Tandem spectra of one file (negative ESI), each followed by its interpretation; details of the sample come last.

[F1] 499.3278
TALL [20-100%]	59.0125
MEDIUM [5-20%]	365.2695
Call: Tentative composition C27H47O8-. CE 27.5.

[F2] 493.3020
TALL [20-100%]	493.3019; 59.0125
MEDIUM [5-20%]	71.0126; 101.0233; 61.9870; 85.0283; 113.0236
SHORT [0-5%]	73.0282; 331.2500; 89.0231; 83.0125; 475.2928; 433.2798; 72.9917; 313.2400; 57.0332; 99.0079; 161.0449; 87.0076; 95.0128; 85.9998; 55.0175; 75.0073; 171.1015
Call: Formula candidates: C25H41N4O6- (score 0.37, explains 86%). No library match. CE 27.5.

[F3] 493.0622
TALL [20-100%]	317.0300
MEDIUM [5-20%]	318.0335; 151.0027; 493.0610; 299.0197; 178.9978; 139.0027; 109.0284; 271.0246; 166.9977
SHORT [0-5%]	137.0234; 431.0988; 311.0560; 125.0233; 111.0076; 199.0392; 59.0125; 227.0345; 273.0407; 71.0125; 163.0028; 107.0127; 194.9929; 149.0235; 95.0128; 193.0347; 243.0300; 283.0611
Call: No formula scored well. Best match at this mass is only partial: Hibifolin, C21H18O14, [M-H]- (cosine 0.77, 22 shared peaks). CE 27.5.

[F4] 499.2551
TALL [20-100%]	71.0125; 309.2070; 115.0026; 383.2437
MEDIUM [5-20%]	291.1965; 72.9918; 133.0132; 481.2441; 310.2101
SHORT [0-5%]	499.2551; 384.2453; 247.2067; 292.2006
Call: Formula candidates: C26H35N4O6- (score 0.26, explains 79%). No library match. CE 27.5.

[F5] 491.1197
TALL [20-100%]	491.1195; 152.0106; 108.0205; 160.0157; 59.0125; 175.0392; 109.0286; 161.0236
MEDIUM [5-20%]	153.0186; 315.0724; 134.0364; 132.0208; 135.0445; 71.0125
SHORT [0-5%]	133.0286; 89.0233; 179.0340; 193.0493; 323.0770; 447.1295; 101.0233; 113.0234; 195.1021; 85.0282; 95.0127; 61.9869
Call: By mass alone: 108.0205 C4H2N3O-. Formula candidates: C24H19N4O8- (score 0.12, explains 92%). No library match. CE 27.5.

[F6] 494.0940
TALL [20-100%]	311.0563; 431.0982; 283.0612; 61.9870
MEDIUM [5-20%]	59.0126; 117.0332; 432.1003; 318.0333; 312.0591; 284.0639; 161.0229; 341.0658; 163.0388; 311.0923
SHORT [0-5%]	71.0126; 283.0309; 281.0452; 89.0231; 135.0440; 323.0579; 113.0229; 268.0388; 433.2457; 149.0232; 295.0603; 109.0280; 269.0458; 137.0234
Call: Tentative composition C21H20NO13-. CE 27.5.

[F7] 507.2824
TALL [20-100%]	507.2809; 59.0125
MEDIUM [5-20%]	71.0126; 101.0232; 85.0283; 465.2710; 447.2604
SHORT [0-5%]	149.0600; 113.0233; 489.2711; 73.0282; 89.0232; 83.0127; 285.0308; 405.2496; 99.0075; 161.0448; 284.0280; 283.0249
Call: Formula candidates: C25H39N4O7- (score 0.18, explains 83%). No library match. CE 27.5.

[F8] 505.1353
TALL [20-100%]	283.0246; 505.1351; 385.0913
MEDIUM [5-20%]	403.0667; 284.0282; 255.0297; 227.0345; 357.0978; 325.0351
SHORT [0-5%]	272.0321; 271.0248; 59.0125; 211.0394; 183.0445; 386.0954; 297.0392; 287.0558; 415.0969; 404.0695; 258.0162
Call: Tentative composition C24H25O12-. Confidence 0.57. CE 27.5.
Peak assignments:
m/z 505.1351 C24H25O12- precursor
m/z 403.0667 C19H15O10-
m/z 357.0978 C19H17O7-
m/z 325.0351 C17H9O7-
m/z 227.0345 C13H7O4-

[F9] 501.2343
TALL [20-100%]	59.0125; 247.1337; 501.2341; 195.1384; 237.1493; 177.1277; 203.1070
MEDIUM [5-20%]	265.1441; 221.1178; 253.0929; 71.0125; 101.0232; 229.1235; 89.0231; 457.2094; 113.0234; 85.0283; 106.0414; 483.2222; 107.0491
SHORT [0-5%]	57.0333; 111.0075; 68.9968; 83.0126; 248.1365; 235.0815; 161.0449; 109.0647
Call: By mass alone: 106.0414 C5H4N3-. Formula candidates: C25H33N4O7- (score 0.29, explains 92%). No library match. CE 27.5.

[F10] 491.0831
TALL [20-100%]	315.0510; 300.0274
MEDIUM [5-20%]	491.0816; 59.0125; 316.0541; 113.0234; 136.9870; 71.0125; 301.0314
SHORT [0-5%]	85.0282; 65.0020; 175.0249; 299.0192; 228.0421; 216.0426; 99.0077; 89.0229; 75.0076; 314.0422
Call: No formula scored well. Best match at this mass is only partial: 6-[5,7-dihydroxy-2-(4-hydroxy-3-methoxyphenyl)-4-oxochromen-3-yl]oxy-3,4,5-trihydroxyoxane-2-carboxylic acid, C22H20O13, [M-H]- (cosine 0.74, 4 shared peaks). CE 27.5.

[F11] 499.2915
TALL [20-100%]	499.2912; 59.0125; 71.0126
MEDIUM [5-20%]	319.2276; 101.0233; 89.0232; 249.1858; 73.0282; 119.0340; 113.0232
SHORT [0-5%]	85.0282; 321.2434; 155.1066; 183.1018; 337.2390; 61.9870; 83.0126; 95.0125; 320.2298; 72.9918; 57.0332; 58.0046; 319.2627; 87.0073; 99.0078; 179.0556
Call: Formula candidates: C27H39N4O5- (score 0.16, explains 92%). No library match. CE 27.5.

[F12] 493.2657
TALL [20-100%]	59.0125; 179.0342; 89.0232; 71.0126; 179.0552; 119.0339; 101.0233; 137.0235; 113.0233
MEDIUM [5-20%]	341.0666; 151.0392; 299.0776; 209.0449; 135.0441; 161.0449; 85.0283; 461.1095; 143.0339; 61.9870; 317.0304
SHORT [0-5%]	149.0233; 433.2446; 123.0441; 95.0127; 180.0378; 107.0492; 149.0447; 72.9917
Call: Formula candidates: C24H37N4O7- (score 0.13, explains 83%). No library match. CE 27.5.

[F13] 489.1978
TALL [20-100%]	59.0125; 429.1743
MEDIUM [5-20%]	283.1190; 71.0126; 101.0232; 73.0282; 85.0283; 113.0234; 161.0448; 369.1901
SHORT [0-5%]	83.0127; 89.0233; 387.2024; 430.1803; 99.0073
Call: Formula candidates: C23H29N4O8- (score 0.09, explains 87%). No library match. CE 27.5.

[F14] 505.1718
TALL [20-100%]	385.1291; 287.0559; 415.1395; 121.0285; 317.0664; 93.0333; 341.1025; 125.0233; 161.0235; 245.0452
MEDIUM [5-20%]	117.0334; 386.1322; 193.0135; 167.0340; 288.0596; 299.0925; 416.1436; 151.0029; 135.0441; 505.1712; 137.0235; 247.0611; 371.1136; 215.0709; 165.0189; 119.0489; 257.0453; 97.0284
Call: Ion C25H29O11-, likely [M-H]- of C25H30O11; structure open. Confidence 0.78. CE 27.5.
Peak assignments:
m/z 505.1712 C25H29O11- precursor
m/z 415.1395 C22H23O8- loss of C3H6O3
m/z 385.1291 C21H21O7-
m/z 371.1136 C20H19O7-
m/z 341.1025 C19H17O6-
m/z 317.0664 C16H13O7-
m/z 299.0925 C17H15O5-
m/z 287.0559 C15H11O6-
m/z 257.0453 C14H9O5-
m/z 247.0611 C13H11O5-
m/z 245.0452 C13H9O5-
m/z 215.0709 C13H11O3-
m/z 193.0135 C9H5O5-
m/z 165.0189 C8H5O4-

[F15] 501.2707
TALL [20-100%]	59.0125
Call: Formula candidates: C26H37N4O6- (score 0.08, explains 78%). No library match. CE 27.5.

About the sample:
Source given for the study: Bombax ceiba
MS platform: Q Exactive
Title: Reference metabolome of Bombax ceiba, several tissues, redundant spectra removed
